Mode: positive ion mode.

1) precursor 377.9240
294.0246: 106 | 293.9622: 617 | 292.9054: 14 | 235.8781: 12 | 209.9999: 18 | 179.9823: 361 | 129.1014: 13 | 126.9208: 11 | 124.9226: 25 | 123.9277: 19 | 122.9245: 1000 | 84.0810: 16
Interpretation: Reads as inorganic or metal-containing ion. (p = 0.65). RT = 61 s

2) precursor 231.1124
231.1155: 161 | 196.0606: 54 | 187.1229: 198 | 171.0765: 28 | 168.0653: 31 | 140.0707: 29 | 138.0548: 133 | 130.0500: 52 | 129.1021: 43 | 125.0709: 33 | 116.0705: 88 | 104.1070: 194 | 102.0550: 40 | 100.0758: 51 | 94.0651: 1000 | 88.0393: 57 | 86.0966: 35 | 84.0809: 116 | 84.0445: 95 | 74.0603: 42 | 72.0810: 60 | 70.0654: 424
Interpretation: Likely formula C13H14N2O2 ([M+H]+, ion C13H15N2O2+). (p = 0.84). RT = 72 s.
Peak assignments: 70.0654 C4H8N+ | 72.0810 C4H10N+ | 74.0603 C3H8NO+ | 84.0445 C4H6NO+ | 84.0809 C5H10N+ | 88.0393 C3H6NO2+ | 94.0651 C6H8N+ | 100.0758 C5H10NO+ | 102.0550 C4H8NO2+ | 116.0705 C5H10NO2+ | 138.0548 C7H8NO2+ loss of C6H7N | 187.1229 C12H15N2+ loss of CO2 | 231.1155 C13H15N2O2+ precursor

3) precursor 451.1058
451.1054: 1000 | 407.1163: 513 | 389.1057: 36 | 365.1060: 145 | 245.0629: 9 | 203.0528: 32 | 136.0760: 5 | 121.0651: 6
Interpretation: Neutral losses: CO2 to 407.1163, C3H2O3 to 365.1060. Formula candidates: C15H24NaO14+ 0.61; C21H23O9S+ 0.33. If right, neutral C15H24O14, [M+Na]+. Assuming C15H24NaO14+: fragments: 407.1163 C14H24NaO12+, 389.1057 C14H22NaO11+, 365.1060 C12H22NaO11+, 203.0528 C6H12NaO6+. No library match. RT = 118 s

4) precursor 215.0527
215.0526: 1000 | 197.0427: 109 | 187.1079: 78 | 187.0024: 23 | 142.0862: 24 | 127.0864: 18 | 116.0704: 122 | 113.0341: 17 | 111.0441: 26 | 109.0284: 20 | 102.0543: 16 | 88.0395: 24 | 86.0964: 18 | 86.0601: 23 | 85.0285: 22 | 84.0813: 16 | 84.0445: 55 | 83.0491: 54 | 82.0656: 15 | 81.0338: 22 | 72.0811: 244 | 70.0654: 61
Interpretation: Neutral losses: H2O to 197.0427. Small ions: 113.0341 C4H5N2O2+, 85.0285 C4H5O2+, 84.0445 C4H6NO+, 83.0491 C5H7O+. Possible markers: 84.0445 (glutamate or glutamine fragment). No confident formula. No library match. RT = 137 s

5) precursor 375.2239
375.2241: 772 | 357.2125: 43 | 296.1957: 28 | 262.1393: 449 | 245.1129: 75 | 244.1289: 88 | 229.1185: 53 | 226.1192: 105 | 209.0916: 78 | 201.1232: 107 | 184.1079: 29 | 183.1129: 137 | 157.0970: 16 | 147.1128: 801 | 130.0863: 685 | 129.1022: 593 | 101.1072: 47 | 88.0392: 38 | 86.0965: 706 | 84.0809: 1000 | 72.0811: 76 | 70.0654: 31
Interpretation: Likely formula C16H30N4O6 ([M+H]+, ion C16H31N4O6+). (p = 0.98). RT = 143 s.
Chance of each structure for C16H30N4O6 [M+H]+: isoleucylaspartyllysine, CCC(C)C(N)C(=O)NC(CC(=O)O)C(=O)NC(CCCCN)C(=O)O 0.24 | leucylaspartyllysine, CC(C)CC(N)C(=O)NC(CC(=O)O)C(=O)NC(CCCCN)C(=O)O 0.07 | something else 0.69
Peak assignments: 72.0811 C4H10N+ | 84.0809 C5H10N+ | 86.0965 C5H12N+ | 101.1072 C5H13N2+ | 129.1022 C6H13N2O+ | 130.0863 C6H12NO2+ | 147.1128 C6H15N2O2+ | 183.1129 C9H15N2O2+ | 201.1232 C9H17N2O3+ | 226.1192 C10H16N3O3+ | 229.1185 C10H17N2O4+ | 244.1289 C10H18N3O4+ | 245.1129 C10H17N2O5+ | 262.1393 C10H20N3O5+ | 357.2125 C16H29N4O5+ loss of H2O | 375.2241 C16H31N4O6+ precursor

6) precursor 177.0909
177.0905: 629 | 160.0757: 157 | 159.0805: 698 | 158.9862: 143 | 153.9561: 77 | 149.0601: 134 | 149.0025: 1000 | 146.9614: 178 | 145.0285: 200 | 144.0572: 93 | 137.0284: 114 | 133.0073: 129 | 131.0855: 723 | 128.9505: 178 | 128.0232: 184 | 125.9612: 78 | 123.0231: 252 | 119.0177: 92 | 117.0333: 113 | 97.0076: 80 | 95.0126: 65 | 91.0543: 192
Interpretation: Ion formula C11H13O2+; adduct and structure open. RT = 155 s

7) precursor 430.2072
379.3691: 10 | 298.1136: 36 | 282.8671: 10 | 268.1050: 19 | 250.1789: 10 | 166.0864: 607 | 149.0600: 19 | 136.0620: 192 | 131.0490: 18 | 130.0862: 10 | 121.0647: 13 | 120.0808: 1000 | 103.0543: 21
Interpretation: Small ions: 136.0620 C5H6N5+, 120.0808 C8H10N+. Possible markers: 136.0620 (protonated adenine), 120.0808 (phenylalanine immonium). No confident formula. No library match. RT = 223 s

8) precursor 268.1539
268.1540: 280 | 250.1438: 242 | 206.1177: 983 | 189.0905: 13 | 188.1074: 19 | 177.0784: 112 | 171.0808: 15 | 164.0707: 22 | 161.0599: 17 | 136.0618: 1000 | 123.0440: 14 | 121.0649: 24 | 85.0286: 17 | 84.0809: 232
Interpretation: Best ion formula, uncertain: C14H22NO4+. (p = 0.67). RT = 228 s.
Peak assignments: 84.0809 C5H10N+ | 177.0784 C10H11NO2+• | 206.1177 C12H16NO2+ loss of C2H6O2 | 250.1438 C14H20NO3+ loss of H2O | 268.1540 C14H22NO4+ precursor

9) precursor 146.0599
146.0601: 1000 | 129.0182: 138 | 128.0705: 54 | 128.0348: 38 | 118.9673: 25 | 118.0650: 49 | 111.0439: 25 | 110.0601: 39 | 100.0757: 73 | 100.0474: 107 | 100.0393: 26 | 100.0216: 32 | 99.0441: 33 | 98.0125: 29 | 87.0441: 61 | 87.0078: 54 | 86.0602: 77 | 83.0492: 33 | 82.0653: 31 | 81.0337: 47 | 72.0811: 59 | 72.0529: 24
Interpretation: Best ion formula, uncertain: C9H8NO+. Possibly formed in the source. RT = 302 s

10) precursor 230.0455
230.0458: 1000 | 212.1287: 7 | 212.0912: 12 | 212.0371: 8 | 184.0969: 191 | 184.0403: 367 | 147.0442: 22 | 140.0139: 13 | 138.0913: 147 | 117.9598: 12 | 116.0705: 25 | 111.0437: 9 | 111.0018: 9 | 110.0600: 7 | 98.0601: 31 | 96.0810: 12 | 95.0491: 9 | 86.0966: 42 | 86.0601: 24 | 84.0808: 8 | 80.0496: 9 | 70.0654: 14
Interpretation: Best ion formula, uncertain: C7H13NNaO4S+. (p = 0.53). RT = 312 s.
Peak assignments: 86.0601 C4H8NO+ | 86.0966 C5H12N+ | 98.0601 C5H8NO+ | 116.0705 C5H10NO2+ | 184.0403 C6H11NNaO2S+ loss of CH2O2 | 230.0458 C7H13NNaO4S+ precursor

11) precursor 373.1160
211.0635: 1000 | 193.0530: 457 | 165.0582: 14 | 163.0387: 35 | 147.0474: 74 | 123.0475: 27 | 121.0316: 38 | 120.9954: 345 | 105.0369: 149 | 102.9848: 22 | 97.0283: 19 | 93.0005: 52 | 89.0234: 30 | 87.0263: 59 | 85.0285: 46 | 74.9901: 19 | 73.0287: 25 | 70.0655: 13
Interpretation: Likely formula C13H24O10S ([M+H]+, ion C13H25O10S+). (p = 0.82). RT = 313 s.
Peak assignments: 85.0285 C4H5O2+ | 87.0263 C4H7S+ | 93.0005 C2H5O2S+ | 105.0369 C4H9OS+ | 120.9954 C3H5O3S+ | 147.0474 C6H11O2S+ | 193.0530 C7H13O4S+ | 211.0635 C7H15O5S+

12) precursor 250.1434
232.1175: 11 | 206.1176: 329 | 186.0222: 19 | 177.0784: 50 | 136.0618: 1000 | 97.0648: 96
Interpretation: Ion formula C14H20NO3+; adduct and structure open. This scan alone may not settle the call. Much of the strong signal is not assigned to this ion. RT = 323 s

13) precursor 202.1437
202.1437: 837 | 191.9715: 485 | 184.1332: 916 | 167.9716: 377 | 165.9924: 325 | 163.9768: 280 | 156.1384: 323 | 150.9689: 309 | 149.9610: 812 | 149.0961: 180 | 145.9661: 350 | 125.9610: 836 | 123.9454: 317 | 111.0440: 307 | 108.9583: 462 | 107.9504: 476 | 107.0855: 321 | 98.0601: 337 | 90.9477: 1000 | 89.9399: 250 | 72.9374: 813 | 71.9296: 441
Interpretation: Ion formula C10H20NO3+; adduct and structure open. Much of the strong signal is not assigned to this ion. RT = 330 s

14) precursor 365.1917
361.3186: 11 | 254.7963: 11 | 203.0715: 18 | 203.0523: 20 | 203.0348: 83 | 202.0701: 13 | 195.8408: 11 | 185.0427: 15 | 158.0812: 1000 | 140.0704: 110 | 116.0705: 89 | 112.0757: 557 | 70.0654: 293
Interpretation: Best ion formula, uncertain: C15H29N2O8+. (p = 0.82). RT = 344 s.
Peak assignments: 70.0654 C4H8N+ | 112.0757 C6H10NO+ | 116.0705 C5H10NO2+ | 140.0704 C7H10NO2+ | 158.0812 C7H12NO3+

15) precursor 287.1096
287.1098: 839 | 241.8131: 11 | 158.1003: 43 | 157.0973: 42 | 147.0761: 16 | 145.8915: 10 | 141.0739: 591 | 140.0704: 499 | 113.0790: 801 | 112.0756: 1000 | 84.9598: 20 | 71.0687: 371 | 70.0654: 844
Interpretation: Small ions: 140.0704 C7H10NO2+, 112.0756 C6H10NO+, 70.0654 C4H8N+. Possible markers: 70.0654 (proline immonium). No confident formula. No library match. RT = 358 s

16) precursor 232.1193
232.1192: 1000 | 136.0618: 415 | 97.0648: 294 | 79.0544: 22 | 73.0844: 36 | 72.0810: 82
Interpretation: Best ion formula, uncertain: C11H14N5O+. (p = 0.74). RT = 402 s.
Peak assignments: 72.0810 C4H10N+ | 79.0544 C6H7+ | 97.0648 C6H9O+ | 136.0618 C5H6N5+ loss of C6H8O | 232.1192 C11H14N5O+ precursor

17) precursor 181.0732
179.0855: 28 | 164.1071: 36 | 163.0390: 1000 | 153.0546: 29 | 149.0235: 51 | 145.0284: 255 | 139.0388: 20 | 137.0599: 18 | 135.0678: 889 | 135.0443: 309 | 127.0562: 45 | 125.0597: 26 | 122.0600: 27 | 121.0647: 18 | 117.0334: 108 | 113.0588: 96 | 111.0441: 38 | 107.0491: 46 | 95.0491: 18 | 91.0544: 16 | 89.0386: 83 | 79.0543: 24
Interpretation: Neutral losses: CH2O2 to 135.0678. Small ions: 89.0386 C7H5+. No confident formula. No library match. RT = 437 s

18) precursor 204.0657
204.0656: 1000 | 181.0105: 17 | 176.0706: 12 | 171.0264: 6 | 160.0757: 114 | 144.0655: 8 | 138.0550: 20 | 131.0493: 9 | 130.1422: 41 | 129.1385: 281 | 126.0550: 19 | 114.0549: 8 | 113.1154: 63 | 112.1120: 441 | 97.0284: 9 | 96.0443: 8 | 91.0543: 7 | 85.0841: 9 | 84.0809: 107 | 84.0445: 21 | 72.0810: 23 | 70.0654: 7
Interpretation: Ion formula C11H10NO3+; adduct and structure open. This scan alone may not settle the call. RT = 445 s

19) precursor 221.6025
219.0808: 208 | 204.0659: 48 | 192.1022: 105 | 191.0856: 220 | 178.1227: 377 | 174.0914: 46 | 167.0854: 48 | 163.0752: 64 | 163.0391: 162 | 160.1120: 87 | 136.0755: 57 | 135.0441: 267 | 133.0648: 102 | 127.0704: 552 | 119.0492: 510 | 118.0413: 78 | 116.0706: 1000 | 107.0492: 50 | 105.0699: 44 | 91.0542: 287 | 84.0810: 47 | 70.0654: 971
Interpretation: No confident formula. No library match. RT = 446 s

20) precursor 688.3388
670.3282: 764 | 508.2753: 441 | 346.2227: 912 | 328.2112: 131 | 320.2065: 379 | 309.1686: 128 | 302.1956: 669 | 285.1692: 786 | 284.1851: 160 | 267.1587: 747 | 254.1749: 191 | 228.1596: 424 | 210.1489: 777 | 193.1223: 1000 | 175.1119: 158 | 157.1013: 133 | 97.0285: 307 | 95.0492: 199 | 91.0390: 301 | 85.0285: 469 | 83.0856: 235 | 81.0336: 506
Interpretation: Neutral losses: H2O to 670.3282, C6H12O6 to 508.2753. Formula candidates: C29H54NO17+ 0.64; C40H51NO7P+ 0.26. If right, neutral C29H53NO17, [M+H]+. Assuming C29H54NO17+: assigned ions: 670.3282 C29H52NO16+, 508.2753 C23H42NO11+, 346.2227 C17H32NO6+, 328.2112 C17H30NO5+, 320.2065 C15H30NO6+, 309.1686 C17H25O5+, 302.1956 C15H28NO5+, 285.1692 C15H25O5+, 284.1851 C15H26NO4+, 267.1587 C15H23O4+, 254.1749 C14H24NO3+, 228.1596 C12H22NO3+, 210.1489 C12H20NO2+, 193.1223 C12H17O2+, 175.1119 C12H15O+, 157.1013 C12H13+, 97.0285 C5H5O2+, 95.0492 C6H7O+, 91.0390 C3H7O3+, 85.0285 C4H5O2+, 83.0856 C6H11+, 81.0336 C5H5O+. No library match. RT = 449 s

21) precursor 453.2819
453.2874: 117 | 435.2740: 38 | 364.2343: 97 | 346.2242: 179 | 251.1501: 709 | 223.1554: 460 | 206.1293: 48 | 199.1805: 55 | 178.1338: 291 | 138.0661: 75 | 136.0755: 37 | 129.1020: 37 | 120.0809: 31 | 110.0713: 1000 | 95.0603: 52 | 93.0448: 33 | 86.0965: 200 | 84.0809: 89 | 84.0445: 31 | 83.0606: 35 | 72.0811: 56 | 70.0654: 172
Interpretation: Likely formula C21H36N6O5 ([M+H]+, ion C21H37N6O5+). This scan alone may not settle the call. (p = 0.89). RT = 450 s.
Peak assignments: 70.0654 C4H8N+ | 72.0811 C4H10N+ | 84.0809 C5H10N+ | 86.0965 C5H12N+ | 95.0603 C5H7N2+ | 110.0713 C5H8N3+ | 138.0661 C6H8N3O+ | 178.1338 C10H16N3+ | 199.1805 C11H23N2O+ | 206.1293 C11H16N3O+ | 223.1554 C11H19N4O+ | 251.1501 C12H19N4O2+ | 346.2242 C18H28N5O2+ | 364.2343 C18H30N5O3+ loss of C3H7NO2 | 453.2874 C21H37N6O5+ precursor

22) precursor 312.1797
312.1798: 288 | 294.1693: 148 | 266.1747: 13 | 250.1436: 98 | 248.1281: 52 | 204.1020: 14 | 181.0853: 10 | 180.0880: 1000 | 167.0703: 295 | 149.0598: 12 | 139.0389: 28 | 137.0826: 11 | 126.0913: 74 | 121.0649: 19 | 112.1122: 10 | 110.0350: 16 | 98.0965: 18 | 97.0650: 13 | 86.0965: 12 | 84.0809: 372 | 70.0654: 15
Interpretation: Best ion formula, uncertain: C16H26NO5+. Possibly formed in the source. RT = 451 s

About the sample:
Sample origin: Solanum lycopersicum
Instrument: Q Exactive
Study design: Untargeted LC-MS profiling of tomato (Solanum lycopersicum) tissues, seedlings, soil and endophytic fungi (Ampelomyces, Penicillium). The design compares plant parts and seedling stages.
Sample metadata: method: Scherzo column, positive ESI, Q Exactive; extract: methanol-water (1:1); material: Leaves
Dataset: Tomato Endophyte Positive Mode
